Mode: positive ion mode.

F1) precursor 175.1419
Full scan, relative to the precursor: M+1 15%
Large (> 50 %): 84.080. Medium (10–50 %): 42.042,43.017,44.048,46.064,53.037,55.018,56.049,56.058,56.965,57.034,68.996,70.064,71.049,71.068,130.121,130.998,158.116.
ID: Neutral losses: NH3 to 158.116, CH3NO to 130.121, C3H9NO2 to 84.080. Best ion formula, uncertain: C8H19N2O2+. May be an in-source fragment. (p = 0.81). RT 100 s. Collision energy 20.

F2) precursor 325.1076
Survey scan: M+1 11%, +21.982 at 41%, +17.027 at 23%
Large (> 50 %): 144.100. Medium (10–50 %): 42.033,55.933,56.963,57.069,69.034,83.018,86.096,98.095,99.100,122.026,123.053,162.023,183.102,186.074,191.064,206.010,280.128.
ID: Fragments with one fitting formula: 98.095 C6H12N+, 86.096 C5H12N+, 57.069 C4H9+, 42.033 C2H4N+. Possible markers: 86.096 (leucine or isoleucine immonium). No formula scored well. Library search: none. RT 100 s. Collision energy 20.

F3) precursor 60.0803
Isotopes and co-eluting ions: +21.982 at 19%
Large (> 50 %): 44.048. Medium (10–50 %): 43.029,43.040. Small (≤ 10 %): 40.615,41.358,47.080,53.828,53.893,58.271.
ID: Composition C3H10N+; not identified further. This scan alone may not settle the call. (p = 0.98). RT 100 s. Collision energy 20.
Structure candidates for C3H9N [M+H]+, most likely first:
- Trimethylamine, CN(C)C: 0.14
- Isopropylamine, CC(C)N: 0.13
- Ethylmethylamine, CCNC: 0.07
- Propylamine, CCCN: 0.04
- something else: 0.62

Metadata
Organism or sample type: Homo sapiens
Instrument: Bruker TIMS tof MS
Study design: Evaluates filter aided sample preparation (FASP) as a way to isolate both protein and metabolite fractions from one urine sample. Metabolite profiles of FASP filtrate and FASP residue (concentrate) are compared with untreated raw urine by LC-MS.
Sample: material: urine; extract: FASP filtrate; chromatography: Reversed phase; Bruker Intensity Solo 1.8 C18-2 (2.1 × 100 mm 1.8 μm 90 Å); factor: Metabolite peak Area; sample source: Urine
Dataset: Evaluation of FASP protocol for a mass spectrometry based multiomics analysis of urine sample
